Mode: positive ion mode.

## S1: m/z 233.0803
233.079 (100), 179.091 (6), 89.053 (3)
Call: Composition C11H14NaO4+; not identified further. Another ion of the same compound would help confirm this. RT = 7.6 min

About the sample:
MS platform: maXis
Study design: Soil swabs were collected near human cadavers placed outdoors at three facilities across four seasons to follow metabolite changes during decomposition. Blank swabs and solvent blanks were included.
Run type: blank
Method: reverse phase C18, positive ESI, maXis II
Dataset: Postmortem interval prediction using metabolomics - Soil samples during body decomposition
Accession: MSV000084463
